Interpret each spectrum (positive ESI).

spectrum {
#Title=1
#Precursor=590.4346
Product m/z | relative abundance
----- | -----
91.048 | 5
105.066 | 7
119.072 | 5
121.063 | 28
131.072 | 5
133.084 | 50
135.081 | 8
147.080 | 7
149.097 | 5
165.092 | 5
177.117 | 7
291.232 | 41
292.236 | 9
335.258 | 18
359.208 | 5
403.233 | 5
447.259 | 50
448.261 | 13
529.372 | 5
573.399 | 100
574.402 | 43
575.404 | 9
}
Ion formula probably C31H60NO9+. Confidence 0.57. Observed at 26.1 min.
Fragment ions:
- 119.072: C5H11O3+
- 131.072: C6H11O3+
- 135.081: C9H11O+
- 147.080: C10H11O+
- 149.097: C10H13O+
- 165.092: C10H13O2+
- 291.232: C19H31O2+
- 359.208: C18H31O7+
- 403.233: C20H35O8+
- 447.259: C22H39O9+
- 529.372: C29H53O8+ (C2H7NO lost)
- 573.399: C31H57O9+ (NH3 lost)

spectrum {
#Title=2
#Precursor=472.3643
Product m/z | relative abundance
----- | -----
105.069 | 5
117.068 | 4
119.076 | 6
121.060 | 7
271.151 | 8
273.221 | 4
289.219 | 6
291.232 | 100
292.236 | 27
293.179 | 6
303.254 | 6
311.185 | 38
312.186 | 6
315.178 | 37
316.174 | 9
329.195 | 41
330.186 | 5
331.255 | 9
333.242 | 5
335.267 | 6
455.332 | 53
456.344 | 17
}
Likely formula C26H46O6 ([M+NH4]+, ion C26H50NO6+). Much of the strong signal is not assigned to this ion. Observed at 26.6 min.

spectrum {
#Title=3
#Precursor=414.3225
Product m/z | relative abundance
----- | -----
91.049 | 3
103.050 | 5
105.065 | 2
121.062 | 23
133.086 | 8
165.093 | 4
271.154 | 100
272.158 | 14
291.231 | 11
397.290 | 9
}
Tentatively CCCCCCC(C)(C)c1ccc(OCCOCCOCCOCCO)cc1 or a related isomer (C23H40O5, [M+NH4]+). Confidence 0.51. Observed at 26.0 min.
Fragment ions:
- 271.154: C14H23O5+
Possible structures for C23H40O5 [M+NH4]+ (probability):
- CCCCCCC(C)(C)c1ccc(OCCOCCOCCOCCO)cc1 (41%)
- other (59%)

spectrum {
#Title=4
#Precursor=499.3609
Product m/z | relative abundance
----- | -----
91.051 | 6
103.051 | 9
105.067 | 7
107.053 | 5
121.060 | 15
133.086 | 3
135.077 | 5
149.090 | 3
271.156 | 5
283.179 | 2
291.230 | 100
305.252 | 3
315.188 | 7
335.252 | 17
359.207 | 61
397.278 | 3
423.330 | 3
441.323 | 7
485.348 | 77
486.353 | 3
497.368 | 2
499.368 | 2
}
Ion formula probably C28H51O7+. Another ion of the same compound would help confirm this. Confidence 0.68. Observed at 26.7 min.
Fragment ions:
- 271.156: C14H23O5+
- 291.230: C19H31O2+
- 359.207: C18H31O7+
- 441.323: C25H45O6+ (C3H6O lost)
- 485.348: C27H49O7+ (CH2 lost)
- 499.368: precursor

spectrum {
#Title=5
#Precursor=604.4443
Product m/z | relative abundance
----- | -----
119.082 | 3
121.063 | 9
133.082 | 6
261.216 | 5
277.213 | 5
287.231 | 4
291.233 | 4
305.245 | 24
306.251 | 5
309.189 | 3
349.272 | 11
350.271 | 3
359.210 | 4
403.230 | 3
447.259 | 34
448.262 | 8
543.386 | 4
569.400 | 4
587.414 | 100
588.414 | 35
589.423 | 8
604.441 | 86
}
Ion formula probably C32H62NO9+. Confidence 0.61. Observed at 26.5 min.
Fragment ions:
- 121.063: C8H9O+
- 291.233: C19H31O2+
- 305.245: C20H33O2+
- 447.259: C22H39O9+
- 587.414: C32H59O9+ (NH3 lost)
- 604.441: precursor

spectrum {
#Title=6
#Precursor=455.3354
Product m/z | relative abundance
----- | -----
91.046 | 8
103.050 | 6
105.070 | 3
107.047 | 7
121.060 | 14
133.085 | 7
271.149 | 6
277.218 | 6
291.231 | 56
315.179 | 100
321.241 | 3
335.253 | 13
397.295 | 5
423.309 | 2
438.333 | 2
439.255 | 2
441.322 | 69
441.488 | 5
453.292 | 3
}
Ion formula probably C26H47O6+. Another ion of the same compound would help confirm this. Confidence 0.51. Observed at 26.8 min.
Fragment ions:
- 107.047: C7H7O+
- 277.218: C18H29O2+
- 291.231: C19H31O2+
- 315.179: C16H27O6+
- 397.295: C23H41O5+ (C3H6O lost)
- 441.322: C25H45O6+ (CH2 lost)

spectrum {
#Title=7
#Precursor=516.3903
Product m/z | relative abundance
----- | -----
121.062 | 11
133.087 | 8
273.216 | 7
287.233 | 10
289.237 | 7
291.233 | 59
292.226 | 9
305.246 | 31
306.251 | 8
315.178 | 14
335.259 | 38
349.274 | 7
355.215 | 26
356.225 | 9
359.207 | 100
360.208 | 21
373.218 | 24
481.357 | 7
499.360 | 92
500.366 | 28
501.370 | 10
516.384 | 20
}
Likely formula C28H50O7 ([M+NH4]+, ion C28H54NO7+). Confidence 0.81. Observed at 26.6 min.
Fragment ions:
- 289.237: C16H33O4+
- 315.178: C16H27O6+
- 359.207: C18H31O7+
- 373.218: C19H33O7+
- 481.357: C28H49O6+ (H2O + NH3 lost)
- 499.360: C28H51O7+ (NH3 lost)
Possible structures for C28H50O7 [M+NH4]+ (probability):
- CCCCCCCCCCc1ccc(OCCOCCOCCOCCOCCOCCO)cc1 (18%)
- other (82%)

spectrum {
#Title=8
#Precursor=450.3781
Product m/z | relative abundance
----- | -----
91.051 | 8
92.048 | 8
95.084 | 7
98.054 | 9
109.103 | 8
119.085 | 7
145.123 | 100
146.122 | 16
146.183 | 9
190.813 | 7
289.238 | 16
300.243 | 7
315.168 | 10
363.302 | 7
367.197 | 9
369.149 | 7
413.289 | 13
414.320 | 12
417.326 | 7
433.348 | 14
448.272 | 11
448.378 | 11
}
Mass differences fit NH3 to 433.348. By mass alone: 109.103 C8H13+. Tentative formulas, best first: C24H52NO6+ (40% of fragment height). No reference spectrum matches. Observed at 26.9 min.

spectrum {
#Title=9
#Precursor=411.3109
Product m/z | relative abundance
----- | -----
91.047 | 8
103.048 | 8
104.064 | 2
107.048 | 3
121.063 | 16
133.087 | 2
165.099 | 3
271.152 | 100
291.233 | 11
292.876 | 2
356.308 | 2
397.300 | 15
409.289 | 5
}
Ion formula probably C24H43O5+. Another ion of the same compound would help confirm this. Confidence 0.71. Observed at 26.7 min.
Fragment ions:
- 121.063: C8H9O+
- 271.152: C14H23O5+
- 291.233: C19H31O2+

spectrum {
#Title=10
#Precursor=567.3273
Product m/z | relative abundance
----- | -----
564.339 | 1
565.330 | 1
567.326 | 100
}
Ion formula probably C29H52KO8+. Another ion of the same compound would help confirm this. Observed at 25.8 min.

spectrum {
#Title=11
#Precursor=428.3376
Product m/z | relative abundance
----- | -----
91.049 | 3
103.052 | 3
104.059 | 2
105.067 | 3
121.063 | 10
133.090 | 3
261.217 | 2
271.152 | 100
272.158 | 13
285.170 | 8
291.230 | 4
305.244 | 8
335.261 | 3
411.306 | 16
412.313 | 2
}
Ion formula probably C24H46NO5+. A better scan would help confirm this. Confidence 0.72. Observed at 26.9 min.
Fragment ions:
- 271.152: C14H23O5+
- 285.170: C15H25O5+
- 411.306: C24H43O5+ (NH3 lost)

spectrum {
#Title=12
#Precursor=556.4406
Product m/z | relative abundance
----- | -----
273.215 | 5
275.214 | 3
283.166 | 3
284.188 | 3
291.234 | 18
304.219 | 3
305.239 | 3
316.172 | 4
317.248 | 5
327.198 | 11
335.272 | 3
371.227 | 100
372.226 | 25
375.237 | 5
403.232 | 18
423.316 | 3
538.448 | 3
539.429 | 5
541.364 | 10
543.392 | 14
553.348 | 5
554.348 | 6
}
Ion formula probably C28H62NO9+. Confidence 0.55. Observed at 26.5 min.
Fragment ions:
- 291.234: C19H31O2+
- 327.198: C14H31O8+
- 371.227: C16H35O9+
- 372.226: C15H34NO9+

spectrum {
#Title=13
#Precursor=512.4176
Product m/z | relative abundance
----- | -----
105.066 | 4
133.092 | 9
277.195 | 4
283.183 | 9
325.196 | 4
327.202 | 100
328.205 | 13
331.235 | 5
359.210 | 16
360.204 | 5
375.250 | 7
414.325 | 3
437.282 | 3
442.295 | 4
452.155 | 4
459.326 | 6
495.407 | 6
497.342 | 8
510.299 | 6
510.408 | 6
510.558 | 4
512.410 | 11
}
[M+NH4]+ of C26H54O8; probably Dodecylheptaglycol, CCCCCCCCCCCCOCCOCCOCCOCCOCCOCCOCCO or a near isomer. Confidence 0.71. Observed at 26.6 min.
Fragment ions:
- 327.202: C14H31O8+
- 512.410: precursor
Possible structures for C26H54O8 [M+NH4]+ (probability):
- Dodecylheptaglycol, CCCCCCCCCCCCOCCOCCOCCOCCOCCOCCOCCO (71%)
- other (29%)

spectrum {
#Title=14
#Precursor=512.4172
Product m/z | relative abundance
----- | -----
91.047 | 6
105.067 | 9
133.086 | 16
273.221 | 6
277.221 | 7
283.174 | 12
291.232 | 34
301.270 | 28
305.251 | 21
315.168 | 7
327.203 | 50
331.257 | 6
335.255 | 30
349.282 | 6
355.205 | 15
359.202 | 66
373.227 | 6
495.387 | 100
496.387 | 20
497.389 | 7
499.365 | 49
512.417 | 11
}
The ion is C26H58NO8+. A better scan would help confirm this. Observed at 27.2 min.

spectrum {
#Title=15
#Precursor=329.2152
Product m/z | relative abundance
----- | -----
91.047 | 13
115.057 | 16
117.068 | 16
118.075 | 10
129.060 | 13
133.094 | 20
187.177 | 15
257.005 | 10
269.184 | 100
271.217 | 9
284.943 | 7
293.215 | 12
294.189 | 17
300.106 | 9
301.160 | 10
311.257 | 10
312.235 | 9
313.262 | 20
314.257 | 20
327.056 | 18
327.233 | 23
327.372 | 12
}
Ion formula probably C21H29O3+. A better scan would help confirm this. Much of the strong signal is not assigned to this ion. Observed at 26.5 min.

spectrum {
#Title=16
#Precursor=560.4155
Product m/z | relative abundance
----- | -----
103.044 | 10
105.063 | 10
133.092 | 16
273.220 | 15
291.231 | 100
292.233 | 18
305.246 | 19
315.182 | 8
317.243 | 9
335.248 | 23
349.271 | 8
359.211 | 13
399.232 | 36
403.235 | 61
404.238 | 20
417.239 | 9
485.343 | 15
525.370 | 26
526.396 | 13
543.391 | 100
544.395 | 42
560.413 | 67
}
Likely formula C30H54O8 ([M+NH4]+, ion C30H58NO8+). Confidence 0.89. Observed at 26.3 min.
Fragment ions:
- 273.220: C19H29O+
- 291.231: C19H31O2+
- 305.246: C20H33O2+
- 315.182: C16H27O6+
- 359.211: C18H31O7+
- 403.235: C20H35O8+
- 485.343: C27H49O7+ (C3H9NO lost)
- 543.391: C30H55O8+ (NH3 lost)
- 560.413: precursor

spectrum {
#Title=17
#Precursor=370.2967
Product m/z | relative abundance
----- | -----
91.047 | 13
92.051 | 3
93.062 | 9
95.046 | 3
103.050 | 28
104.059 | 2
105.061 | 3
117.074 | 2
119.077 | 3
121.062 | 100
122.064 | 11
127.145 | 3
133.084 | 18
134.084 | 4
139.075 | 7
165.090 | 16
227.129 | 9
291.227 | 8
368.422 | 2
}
Ion formula probably C21H40NO4+. A better scan would help confirm this. Much of the strong signal is not assigned to this ion. Observed at 26.1 min.

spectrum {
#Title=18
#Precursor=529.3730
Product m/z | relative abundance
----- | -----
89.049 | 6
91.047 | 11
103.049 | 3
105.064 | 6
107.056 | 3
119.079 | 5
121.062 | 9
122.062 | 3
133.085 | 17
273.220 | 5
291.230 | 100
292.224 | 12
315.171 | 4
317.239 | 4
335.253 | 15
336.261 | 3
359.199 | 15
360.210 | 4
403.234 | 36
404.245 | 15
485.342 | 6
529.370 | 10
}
Ion formula probably C29H53O8+. Another ion of the same compound would help confirm this. Confidence 0.85. Observed at 25.8 min.
Fragment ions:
- 273.220: C19H29O+
- 291.230: C19H31O2+
- 403.234: C20H35O8+
- 485.342: C27H49O7+ (C2H4O lost)
- 529.370: precursor

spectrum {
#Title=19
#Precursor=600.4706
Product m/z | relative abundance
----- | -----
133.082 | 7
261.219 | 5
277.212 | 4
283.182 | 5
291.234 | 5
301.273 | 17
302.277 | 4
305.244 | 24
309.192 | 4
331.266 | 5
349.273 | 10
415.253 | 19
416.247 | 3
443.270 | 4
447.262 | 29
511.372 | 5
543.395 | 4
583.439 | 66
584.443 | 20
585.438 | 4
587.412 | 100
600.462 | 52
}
Ion formula probably C30H66NO10+. A better scan would help confirm this. Much of the strong signal is not assigned to this ion. Observed at 27.0 min.

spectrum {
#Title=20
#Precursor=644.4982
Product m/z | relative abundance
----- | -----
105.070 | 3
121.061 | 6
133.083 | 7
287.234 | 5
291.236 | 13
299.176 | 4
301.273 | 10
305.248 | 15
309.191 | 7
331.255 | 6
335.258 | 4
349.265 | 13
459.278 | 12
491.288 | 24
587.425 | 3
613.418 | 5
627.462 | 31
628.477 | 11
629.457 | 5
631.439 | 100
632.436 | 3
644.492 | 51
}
Ion formula probably C32H70NO11+. A better scan would help confirm this. Much of the strong signal is not assigned to this ion. Observed at 26.9 min.

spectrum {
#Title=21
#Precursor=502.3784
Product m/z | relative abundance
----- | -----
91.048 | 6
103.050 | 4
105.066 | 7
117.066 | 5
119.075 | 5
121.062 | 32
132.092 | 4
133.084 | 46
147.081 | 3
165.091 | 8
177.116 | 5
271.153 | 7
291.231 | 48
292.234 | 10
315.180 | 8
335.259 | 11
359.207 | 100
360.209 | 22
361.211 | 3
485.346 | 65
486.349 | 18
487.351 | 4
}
Likely formula C27H48O7 ([M+NH4]+, ion C27H52NO7+). Much of the strong signal is not assigned to this ion. Observed at 25.9 min.

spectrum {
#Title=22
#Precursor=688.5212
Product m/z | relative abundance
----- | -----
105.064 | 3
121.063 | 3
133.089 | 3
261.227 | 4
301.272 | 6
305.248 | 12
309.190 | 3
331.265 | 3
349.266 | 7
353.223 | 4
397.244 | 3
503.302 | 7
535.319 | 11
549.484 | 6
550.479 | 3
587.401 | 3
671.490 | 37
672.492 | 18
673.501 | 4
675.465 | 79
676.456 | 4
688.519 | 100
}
Ion formula probably C34H74NO12+. A better scan would help confirm this. Observed at 26.8 min.

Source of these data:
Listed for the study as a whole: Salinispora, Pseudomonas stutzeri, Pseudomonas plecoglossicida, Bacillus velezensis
Mass spectrometer: micrOTOF-Q II
Study design: Marine bacterial isolates were grown in A1 liquid medium and extracted with ethyl acetate for molecular networking. The runs cover different isolates plus a medium control.
Preparation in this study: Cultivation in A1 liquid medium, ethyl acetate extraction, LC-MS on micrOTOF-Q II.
Medium: A1 liquid medium
Extract: ethyl acetate
Material: culture extract
Project: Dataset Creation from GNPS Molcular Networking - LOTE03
